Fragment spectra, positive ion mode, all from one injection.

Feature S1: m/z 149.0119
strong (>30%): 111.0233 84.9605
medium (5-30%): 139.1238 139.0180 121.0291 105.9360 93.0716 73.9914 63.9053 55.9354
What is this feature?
Likely inorganic or metal-containing ion. A better scan would help confirm this. Confidence 0.78. Elutes at 559 s. Energy setting: 30.

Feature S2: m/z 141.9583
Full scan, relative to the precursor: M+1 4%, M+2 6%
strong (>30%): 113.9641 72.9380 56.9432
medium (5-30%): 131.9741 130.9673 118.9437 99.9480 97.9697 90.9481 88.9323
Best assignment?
Likely inorganic or metal-containing ion. Confidence 0.80. Elutes at 560 s. Energy setting: 30.

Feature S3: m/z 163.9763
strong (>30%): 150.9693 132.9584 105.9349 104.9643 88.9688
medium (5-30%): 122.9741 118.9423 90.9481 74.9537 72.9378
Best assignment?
Likely inorganic or metal-containing ion. Confidence 0.80. Elutes at 560 s. Energy setting: 30.

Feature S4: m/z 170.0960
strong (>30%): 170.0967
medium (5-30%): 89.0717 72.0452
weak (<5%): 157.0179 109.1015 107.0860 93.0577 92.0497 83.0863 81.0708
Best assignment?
Ion formula C12H12N+; adduct and structure open. Elutes at 560 s. Energy setting: 30.

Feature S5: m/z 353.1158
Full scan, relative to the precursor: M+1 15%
strong (>30%): 174.0593 [C7H12NO2S+] 160.0431 [C6H10NO2S+] 128.0529 [C6H10NS+]
medium (5-30%): 309.1282 [C15H21N2O3S+ (CO2 lost)] 263.1224 [C14H19N2OS+ (C2H2O4 lost)] 217.0636 177.1021 [C10H13N2O+] 146.0647 [C6H12NOS+] 136.0760 [C8H10NO+] 100.0400 [C4H6NO2+]
Annotation?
[M+H]+ of C16H20N2O5S; best candidate, uncertain: Benzylpenicilloic acid, CC1(C)SC(C(NC(=O)Cc2ccccc2)C(=O)O)NC1C(=O)O. Likely class: Carboxylic acids and derivatives. Confidence 0.69. Elutes at 560 s. Energy setting: 30.
Structure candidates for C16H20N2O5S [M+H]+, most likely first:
- Benzylpenicilloic acid, CC1(C)SC(C(NC(=O)Cc2ccccc2)C(=O)O)NC1C(=O)O: 0.69
- CC1(C)C(C(=O)O)N2C(=O)C(NC(=O)Cc3ccccc3)C2[SH]1O: 0.07
- something else: 0.24

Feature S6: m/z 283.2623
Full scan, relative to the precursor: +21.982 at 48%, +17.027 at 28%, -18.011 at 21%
strong (>30%): 283.2636 [C18H35O2+ precursor] 135.1161 109.1014 [C8H13+] 97.1017 [C7H13+] 95.0863 [C7H11+] 85.1018 [C6H13+] 81.0700 [C6H9+] 71.0863 [C5H11+] 69.0707 [C5H9+] 57.0709 [C4H9+]
Best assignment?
C18H35O2+; most likely C18H34O2 as [M+H]+. No structure assigned. Likely class: Fatty Acyls. Confidence 0.85. Elutes at 561 s. Energy setting: 30.

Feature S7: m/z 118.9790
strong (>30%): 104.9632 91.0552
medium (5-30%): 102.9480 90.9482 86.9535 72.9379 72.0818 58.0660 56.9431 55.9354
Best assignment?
Likely inorganic or metal-containing ion. A better scan would help confirm this. Confidence 0.78. Elutes at 561 s. Energy setting: 30.

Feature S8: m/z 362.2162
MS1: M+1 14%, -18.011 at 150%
strong (>30%): 169.0871 [C9H13O3+] 136.0625 125.0609 [C7H9O2+] 115.0753 [C6H11O2+] 113.0603 [C6H9O2+] 109.0323 97.0654 [C6H9O+] 88.0763 70.9308 58.0660
Annotation?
Ion formula probably C17H32NO7+. A better scan would help confirm this. Confidence 0.72. Elutes at 562 s. Energy setting: 30.

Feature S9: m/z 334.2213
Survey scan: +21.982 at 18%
strong (>30%): 220.0425 217.0638 113.0603 [C6H9O2+] 99.0443 [C5H7O2+] 97.0654 [C6H9O+]
medium (5-30%): 203.0819 131.0711 [C6H11O3+] 115.0765 [C6H11O2+] 101.0603 [C5H9O2+] 58.0660
Annotation?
Ion formula probably C16H32NO6+. The call may need more than this one scan. Confidence 0.79. Elutes at 562 s. Energy setting: 30.

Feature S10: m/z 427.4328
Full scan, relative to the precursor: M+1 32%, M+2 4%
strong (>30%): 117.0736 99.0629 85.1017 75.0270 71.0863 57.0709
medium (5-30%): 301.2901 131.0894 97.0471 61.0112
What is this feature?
By mass alone: 85.1017 C6H13+, 71.0863 C5H11+. Elutes at 562 s. Energy setting: 30.

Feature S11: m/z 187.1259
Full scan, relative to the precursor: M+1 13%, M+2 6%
strong (>30%): 187.1275 [C9H19N2S+ precursor] 88.0223 [C3H6NS+ (C6H13N lost)]
medium (5-30%): 172.9924 140.9406 122.9291 119.9753 117.9594 116.9526 109.1017 [C8H13+ (CH6N2S lost)] 83.0863 [C6H11+]
Best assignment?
[M+H]+ of C9H18N2S; best candidate, uncertain: 3-cyclohexyl-1,1-dimethylthiourea, CN(C)C(=S)NC1CCCCC1. Confidence 0.60. Elutes at 562 s. Energy setting: 30.
Structure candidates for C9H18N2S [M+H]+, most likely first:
- 3-cyclohexyl-1,1-dimethylthiourea, CN(C)C(=S)NC1CCCCC1: 0.60
- something else: 0.40

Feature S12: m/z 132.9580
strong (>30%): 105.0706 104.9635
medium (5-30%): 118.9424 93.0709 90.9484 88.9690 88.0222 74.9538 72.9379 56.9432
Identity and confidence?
Mass differences fit CO to 104.9635. The spectrum may be mixed. Elutes at 563 s. Energy setting: 30.

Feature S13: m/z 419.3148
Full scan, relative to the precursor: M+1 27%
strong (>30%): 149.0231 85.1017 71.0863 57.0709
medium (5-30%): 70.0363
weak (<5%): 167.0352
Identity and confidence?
By mass alone: 85.1017 C6H13+, 71.0863 C5H11+. Elutes at 563 s. Energy setting: 30.

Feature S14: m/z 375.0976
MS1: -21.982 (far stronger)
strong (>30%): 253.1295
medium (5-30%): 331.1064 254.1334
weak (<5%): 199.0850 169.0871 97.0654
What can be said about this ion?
Ion formula probably C16H20N2NaO5S+. A better scan would help confirm this. Elutes at 563 s. Energy setting: 30.

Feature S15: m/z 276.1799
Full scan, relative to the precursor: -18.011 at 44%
strong (>30%): 235.1694 171.1027 [C9H15O3+] 139.0756 [C8H11O2+] 123.0804 [C8H11O+] 113.0603 [C6H9O2+] 72.9893 58.0660 [C3H8N+]
Which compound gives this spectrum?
Ion formula probably C13H26NO5+. Confidence 0.51. Elutes at 563 s. Energy setting: 30.
Structure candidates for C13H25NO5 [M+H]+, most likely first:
- CCOCCCNC(=O)C(O)C(C)(C)COC(C)=O: 0.18
- something else: 0.82

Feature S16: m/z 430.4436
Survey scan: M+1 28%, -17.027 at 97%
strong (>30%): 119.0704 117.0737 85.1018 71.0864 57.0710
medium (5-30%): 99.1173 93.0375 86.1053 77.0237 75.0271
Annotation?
By mass alone: 119.0704 C5H11O3+, 99.1173 C7H15+, 85.1018 C6H13+, 77.0237 C2H5O3+, 71.0864 C5H11+. Elutes at 564 s. Energy setting: 30.

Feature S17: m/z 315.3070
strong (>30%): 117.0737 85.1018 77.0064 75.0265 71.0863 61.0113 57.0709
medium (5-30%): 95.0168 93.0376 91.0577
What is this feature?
By mass alone: 85.1018 C6H13+, 71.0863 C5H11+. Elutes at 564 s. Energy setting: 30.

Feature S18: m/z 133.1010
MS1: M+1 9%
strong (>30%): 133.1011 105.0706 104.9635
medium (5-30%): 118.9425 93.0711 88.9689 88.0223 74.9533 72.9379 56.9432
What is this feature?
Ion formula C10H13+; adduct and structure open. Elutes at 564 s. Energy setting: 30.

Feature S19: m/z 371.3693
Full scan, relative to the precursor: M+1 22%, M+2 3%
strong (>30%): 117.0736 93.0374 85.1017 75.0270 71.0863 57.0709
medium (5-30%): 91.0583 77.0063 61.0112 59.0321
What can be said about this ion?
By mass alone: 85.1017 C6H13+, 71.0863 C5H11+. Elutes at 564 s. Energy setting: 30.

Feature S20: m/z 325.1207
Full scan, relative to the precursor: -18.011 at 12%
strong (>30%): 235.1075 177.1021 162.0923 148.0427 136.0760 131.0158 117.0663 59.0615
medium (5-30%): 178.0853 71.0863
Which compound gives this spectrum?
By mass alone: 136.0760 C8H10NO+, 117.0663 C4H9N2O2+, 71.0863 C5H11+. Possible markers: 136.0760 (tyrosine immonium). Elutes at 565 s. Energy setting: 30.

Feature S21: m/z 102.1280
strong (>30%): 102.1286 [C6H16N+ precursor]
medium (5-30%): 74.0971 [C4H12N+ (C2H4 lost)] 58.0659 [C3H8N+ (C3H8 lost)]
weak (<5%): 87.0682 85.0289 72.0818 [C4H10N+ (C2H6 lost)] 71.0499 57.0705 [C4H9+ (C2H7N lost)]
Best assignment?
Likely Triethylamine, CCN(CC)CC (C6H15N, [M+H]+). Likely class: Organonitrogen compounds. Confidence 0.77. Elutes at 565 s. Energy setting: 30.
Structure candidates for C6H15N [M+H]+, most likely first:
- Triethylamine, CCN(CC)CC: 0.77
- something else: 0.23

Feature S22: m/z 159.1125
strong (>30%): 114.0553 [C5H8NO2+ (C2H7N lost)] 72.0452 [C3H6NO+ (C4H9NO lost)]
medium (5-30%): 159.1119 [C7H15N2O2+ precursor] 145.9904 127.9802 72.9378
weak (<5%): 131.9739 102.0914 90.9481 84.9606
What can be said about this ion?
[M+H]+ of C7H14N2O2; best candidate, uncertain: N,N-dimethylmorpholine-4-carboxamide, CN(C)C(=O)N1CCOCC1. Confidence 0.55. Elutes at 566 s. Energy setting: 30.
Structure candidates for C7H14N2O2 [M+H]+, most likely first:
- N,N-dimethylmorpholine-4-carboxamide, CN(C)C(=O)N1CCOCC1: 0.55
- something else: 0.45

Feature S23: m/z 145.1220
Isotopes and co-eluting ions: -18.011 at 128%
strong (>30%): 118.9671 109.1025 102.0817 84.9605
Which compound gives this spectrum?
Ion formula C8H17O2+; adduct and structure open. A better scan would help confirm this. Much of the strong signal is not assigned to this ion. Elutes at 566 s. Energy setting: 30.

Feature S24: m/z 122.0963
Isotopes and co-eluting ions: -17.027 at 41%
strong (>30%): 122.0969 [C8H12N+ precursor]
weak (<5%): 107.0733 [C7H9N+•] 95.0494 94.0648 [C6H8N+ (C2H4 lost)] 90.9037 81.0707 [C6H9+ (C2H3N lost)] 80.0503 [C5H6N+ (C3H6 lost)] 79.0550 [C6H7+ (C2H5N lost)] 68.0371 67.0552 [C5H7+ (C3H5N lost)]
What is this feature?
Ion formula C8H12N+; adduct and structure open. Confidence 0.95. Elutes at 566 s. Energy setting: 30.

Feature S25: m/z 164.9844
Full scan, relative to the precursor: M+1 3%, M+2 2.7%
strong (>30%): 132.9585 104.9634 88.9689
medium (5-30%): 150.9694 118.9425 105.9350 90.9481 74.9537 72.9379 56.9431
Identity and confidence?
Likely inorganic or metal-containing ion. Confidence 0.80. Elutes at 567 s. Energy setting: 30.

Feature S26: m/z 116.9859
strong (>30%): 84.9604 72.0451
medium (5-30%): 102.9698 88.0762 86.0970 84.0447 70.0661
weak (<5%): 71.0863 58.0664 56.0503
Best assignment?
Mass differences fit CH4O to 84.9604. Elutes at 567 s. Energy setting: 30.

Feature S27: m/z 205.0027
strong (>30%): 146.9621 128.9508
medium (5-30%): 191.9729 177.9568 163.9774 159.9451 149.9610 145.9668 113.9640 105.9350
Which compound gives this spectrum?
Likely inorganic or metal-containing ion. Confidence 0.80. Elutes at 568 s. Energy setting: 30.

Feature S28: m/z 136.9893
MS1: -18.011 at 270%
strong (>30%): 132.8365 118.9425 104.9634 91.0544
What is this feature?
Likely inorganic or metal-containing ion. Confidence 0.65. Elutes at 568 s. Energy setting: 30.

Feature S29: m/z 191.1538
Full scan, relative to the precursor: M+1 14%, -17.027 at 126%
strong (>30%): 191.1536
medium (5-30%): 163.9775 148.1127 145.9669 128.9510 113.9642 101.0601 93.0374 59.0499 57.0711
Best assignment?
By mass alone: 148.1127 C10H14N+. Elutes at 569 s. Energy setting: 30.

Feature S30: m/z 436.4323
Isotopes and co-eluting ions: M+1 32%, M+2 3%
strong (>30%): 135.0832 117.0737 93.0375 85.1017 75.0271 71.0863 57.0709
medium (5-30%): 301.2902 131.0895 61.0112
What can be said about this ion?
By mass alone: 85.1017 C6H13+, 71.0863 C5H11+. Elutes at 569 s. Energy setting: 30.

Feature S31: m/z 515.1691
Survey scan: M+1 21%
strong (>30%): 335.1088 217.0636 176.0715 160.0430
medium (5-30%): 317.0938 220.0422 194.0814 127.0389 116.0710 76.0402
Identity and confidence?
Candidate ion formulas, none certain: C26H26F3N4O2S+ (90% of fragment height). Mass differences fit C6H12O6 to 335.1088. By mass alone: 116.0710 C5H10NO2+. Elutes at 569 s. Energy setting: 30.

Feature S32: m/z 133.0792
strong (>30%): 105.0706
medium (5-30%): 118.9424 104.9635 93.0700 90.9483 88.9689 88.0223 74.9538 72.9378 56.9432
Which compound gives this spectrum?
Ion formula probably C5H13N2S+. Much of the strong signal is not assigned to this ion. Elutes at 570 s. Energy setting: 30.

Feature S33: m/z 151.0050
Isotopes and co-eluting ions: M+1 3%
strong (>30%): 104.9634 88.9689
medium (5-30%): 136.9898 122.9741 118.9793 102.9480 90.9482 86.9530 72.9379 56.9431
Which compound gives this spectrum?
Likely inorganic or metal-containing ion. Confidence 0.80. Elutes at 570 s. Energy setting: 30.

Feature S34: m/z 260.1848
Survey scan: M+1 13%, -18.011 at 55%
strong (>30%): 207.1382 [C13H19O2+ (2 H2O + NH3 lost)] 189.1264
medium (5-30%): 224.1641 183.1004 161.1317 155.1078 [C9H15O2+] 123.0804 [C8H11O+] 97.0645 [C6H9O+] 58.0660 57.0705 [C4H9+]
Best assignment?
Ion formula probably C13H26NO4+. Confidence 0.85. Elutes at 571 s. Energy setting: 30.

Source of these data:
Sample origin: Homo sapiens
Instrument: Agilent 6545 QTOF
Preparation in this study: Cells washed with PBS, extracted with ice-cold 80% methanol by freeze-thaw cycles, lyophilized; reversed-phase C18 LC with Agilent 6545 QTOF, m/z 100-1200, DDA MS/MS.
Strain: MDA-MB-231
Material: breast cancer cells
Genotype: KDM2B knockdown (shKDM2B)
Extract: 80% methanol
Sample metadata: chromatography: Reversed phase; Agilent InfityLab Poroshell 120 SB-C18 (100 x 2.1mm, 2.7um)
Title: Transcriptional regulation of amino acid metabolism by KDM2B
